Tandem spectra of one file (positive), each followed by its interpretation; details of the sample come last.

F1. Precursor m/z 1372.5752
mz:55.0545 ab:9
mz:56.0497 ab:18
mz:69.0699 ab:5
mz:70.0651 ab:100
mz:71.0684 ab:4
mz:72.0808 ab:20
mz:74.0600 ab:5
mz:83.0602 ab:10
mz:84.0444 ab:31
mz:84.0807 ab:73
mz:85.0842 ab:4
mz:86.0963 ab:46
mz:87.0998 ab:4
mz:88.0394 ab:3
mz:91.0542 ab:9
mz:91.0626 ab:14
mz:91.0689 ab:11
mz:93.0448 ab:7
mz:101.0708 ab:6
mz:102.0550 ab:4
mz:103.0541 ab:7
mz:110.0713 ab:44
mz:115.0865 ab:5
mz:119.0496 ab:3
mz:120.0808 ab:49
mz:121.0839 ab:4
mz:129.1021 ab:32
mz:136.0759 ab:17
Small ions: 136.0759 C8H10NO+, 129.1021 C6H13N2O+, 120.0808 C8H10N+, 115.0865 C5H11N2O+, 110.0713 C5H8N3+, 103.0541 C8H7+, 101.0708 C4H9N2O+, 93.0448 C5H5N2+, 91.0542 C7H7+, 86.0963 C5H12N+, 84.0807 C5H10N+, 84.0444 C4H6NO+, 83.0602 C4H7N2+, 72.0808 C4H10N+, 70.0651 C4H8N+, 56.0497 C3H6N+, 55.0545 C4H7+. No confident formula. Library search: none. RT = 5.8 min

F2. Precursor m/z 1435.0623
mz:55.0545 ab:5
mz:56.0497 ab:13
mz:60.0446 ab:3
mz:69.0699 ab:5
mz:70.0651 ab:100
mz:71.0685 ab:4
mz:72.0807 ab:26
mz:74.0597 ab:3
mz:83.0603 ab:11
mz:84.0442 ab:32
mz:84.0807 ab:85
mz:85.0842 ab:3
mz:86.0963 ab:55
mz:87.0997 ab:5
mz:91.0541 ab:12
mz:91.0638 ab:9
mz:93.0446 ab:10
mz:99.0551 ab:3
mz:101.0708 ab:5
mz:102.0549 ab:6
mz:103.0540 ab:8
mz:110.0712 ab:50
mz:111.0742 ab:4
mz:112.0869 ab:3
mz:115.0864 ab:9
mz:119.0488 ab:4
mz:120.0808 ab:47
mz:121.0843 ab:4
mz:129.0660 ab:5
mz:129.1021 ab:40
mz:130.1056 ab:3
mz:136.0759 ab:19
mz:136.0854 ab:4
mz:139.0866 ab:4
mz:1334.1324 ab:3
Small ions: 136.0759 C8H10NO+, 129.1021 C6H13N2O+, 120.0808 C8H10N+, 115.0864 C5H11N2O+, 110.0712 C5H8N3+, 103.0540 C8H7+, 102.0549 C4H8NO2+, 93.0446 C5H5N2+, 91.0541 C7H7+, 86.0963 C5H12N+, 84.0807 C5H10N+, 84.0442 C4H6NO+, 83.0603 C4H7N2+, 72.0807 C4H10N+, 70.0651 C4H8N+, 69.0699 C5H9+, 56.0497 C3H6N+, 55.0545 C4H7+. No confident formula. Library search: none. RT = 5.8 min

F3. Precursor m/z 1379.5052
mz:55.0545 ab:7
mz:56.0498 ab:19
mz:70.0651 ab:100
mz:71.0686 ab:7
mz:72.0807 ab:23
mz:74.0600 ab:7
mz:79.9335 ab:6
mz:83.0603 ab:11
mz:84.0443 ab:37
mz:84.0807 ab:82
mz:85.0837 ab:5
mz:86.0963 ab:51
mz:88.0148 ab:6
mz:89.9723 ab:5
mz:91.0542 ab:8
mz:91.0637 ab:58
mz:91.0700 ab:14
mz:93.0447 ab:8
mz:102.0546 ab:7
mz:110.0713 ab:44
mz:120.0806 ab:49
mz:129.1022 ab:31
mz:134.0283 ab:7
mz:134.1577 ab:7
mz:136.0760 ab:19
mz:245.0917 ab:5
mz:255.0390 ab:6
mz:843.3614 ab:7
Small ions: 136.0760 C8H10NO+, 129.1022 C6H13N2O+, 120.0806 C8H10N+, 110.0713 C5H8N3+, 102.0546 C4H8NO2+, 93.0447 C5H5N2+, 91.0542 C7H7+, 86.0963 C5H12N+, 84.0807 C5H10N+, 84.0443 C4H6NO+, 83.0603 C4H7N2+, 74.0600 C3H8NO+, 72.0807 C4H10N+, 70.0651 C4H8N+, 56.0498 C3H6N+, 55.0545 C4H7+. No confident formula. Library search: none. RT = 5.8 min

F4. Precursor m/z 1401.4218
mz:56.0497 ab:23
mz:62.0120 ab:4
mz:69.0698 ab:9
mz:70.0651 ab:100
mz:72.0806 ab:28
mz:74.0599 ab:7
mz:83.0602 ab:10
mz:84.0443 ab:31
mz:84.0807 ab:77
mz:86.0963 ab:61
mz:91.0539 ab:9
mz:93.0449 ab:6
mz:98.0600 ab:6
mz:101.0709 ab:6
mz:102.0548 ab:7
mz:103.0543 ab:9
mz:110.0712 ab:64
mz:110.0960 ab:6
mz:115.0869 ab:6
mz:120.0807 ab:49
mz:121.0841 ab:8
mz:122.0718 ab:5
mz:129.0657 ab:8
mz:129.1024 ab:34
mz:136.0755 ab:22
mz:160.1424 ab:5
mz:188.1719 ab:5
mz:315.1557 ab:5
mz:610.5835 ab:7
Small ions: 136.0755 C8H10NO+, 129.1024 C6H13N2O+, 129.0657 C5H9N2O2+, 120.0807 C8H10N+, 115.0869 C5H11N2O+, 110.0960 C7H12N+, 110.0712 C5H8N3+, 103.0543 C8H7+, 102.0548 C4H8NO2+, 101.0709 C4H9N2O+, 98.0600 C5H8NO+, 93.0449 C5H5N2+, 91.0539 C7H7+, 86.0963 C5H12N+, 84.0807 C5H10N+, 84.0443 C4H6NO+, 83.0602 C4H7N2+, 74.0599 C3H8NO+, 72.0806 C4H10N+, 70.0651 C4H8N+, 69.0698 C5H9+, 56.0497 C3H6N+. No confident formula. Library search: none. RT = 5.8 min

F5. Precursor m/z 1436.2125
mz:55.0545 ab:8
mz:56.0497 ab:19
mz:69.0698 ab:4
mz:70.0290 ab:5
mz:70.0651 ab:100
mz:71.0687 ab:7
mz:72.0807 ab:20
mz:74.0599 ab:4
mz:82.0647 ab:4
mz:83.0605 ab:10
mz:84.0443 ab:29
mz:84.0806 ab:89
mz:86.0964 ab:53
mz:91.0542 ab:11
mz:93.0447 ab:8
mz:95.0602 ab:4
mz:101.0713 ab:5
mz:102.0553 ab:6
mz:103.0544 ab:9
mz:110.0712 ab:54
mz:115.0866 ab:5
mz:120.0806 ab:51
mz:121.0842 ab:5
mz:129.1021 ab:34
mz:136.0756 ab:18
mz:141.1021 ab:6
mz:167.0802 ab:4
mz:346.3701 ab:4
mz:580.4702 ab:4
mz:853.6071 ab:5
Small ions: 141.1021 C7H13N2O+, 136.0756 C8H10NO+, 129.1021 C6H13N2O+, 120.0806 C8H10N+, 115.0866 C5H11N2O+, 110.0712 C5H8N3+, 103.0544 C8H7+, 102.0553 C4H8NO2+, 93.0447 C5H5N2+, 91.0542 C7H7+, 86.0964 C5H12N+, 84.0806 C5H10N+, 84.0443 C4H6NO+, 83.0605 C4H7N2+, 72.0807 C4H10N+, 70.0651 C4H8N+, 56.0497 C3H6N+, 55.0545 C4H7+. No confident formula. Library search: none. RT = 5.8 min

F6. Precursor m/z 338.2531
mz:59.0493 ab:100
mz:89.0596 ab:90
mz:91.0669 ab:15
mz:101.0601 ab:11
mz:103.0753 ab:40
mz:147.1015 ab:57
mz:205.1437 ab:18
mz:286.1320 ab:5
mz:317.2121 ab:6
Tentative composition C16H36NO6+. (p = 0.72). RT = 5.9 min.
Peak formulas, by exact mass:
- 59.0493 = C3H7O+
- 89.0596 = C4H9O2+
- 101.0601 = C5H9O2+
- 103.0753 = C5H11O2+
- 147.1015 = C7H15O3+
- 205.1437 = C10H21O4+

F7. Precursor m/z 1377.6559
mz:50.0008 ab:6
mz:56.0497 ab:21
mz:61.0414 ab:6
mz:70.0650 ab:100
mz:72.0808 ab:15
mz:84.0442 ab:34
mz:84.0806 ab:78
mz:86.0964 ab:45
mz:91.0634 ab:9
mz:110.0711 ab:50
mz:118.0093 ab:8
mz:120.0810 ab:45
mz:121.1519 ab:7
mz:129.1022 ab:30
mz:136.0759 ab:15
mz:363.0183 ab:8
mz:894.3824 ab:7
Small ions: 136.0759 C8H10NO+, 129.1022 C6H13N2O+, 120.0810 C8H10N+, 110.0711 C5H8N3+, 86.0964 C5H12N+, 84.0806 C5H10N+, 84.0442 C4H6NO+, 72.0808 C4H10N+, 70.0650 C4H8N+, 56.0497 C3H6N+. No confident formula. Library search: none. RT = 5.7 min

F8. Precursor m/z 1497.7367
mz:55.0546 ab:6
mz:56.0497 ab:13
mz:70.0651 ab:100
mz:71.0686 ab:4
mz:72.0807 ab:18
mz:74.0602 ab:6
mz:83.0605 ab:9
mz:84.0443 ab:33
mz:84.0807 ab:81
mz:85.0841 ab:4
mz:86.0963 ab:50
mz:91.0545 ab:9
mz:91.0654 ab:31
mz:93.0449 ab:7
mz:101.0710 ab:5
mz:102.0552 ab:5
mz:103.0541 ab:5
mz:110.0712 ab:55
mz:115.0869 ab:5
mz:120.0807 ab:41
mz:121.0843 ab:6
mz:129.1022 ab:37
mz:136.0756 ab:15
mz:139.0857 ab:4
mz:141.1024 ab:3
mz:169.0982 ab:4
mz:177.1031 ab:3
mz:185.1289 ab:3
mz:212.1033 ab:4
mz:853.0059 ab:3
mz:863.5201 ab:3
Small ions: 136.0756 C8H10NO+, 129.1022 C6H13N2O+, 120.0807 C8H10N+, 115.0869 C5H11N2O+, 110.0712 C5H8N3+, 103.0541 C8H7+, 93.0449 C5H5N2+, 91.0545 C7H7+, 86.0963 C5H12N+, 84.0807 C5H10N+, 84.0443 C4H6NO+, 83.0605 C4H7N2+, 74.0602 C3H8NO+, 72.0807 C4H10N+, 70.0651 C4H8N+, 56.0497 C3H6N+, 55.0546 C4H7+. No confident formula. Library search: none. RT = 5.8 min

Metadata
Species: Mus musculus
MS platform: Q Exactive
Extract: 70% methanol
Material: blood serum
Genotype: wild type
Title: BAAT knockout mouse metabolome
Keywords: Mouse, bile acid, BAAT
MassIVE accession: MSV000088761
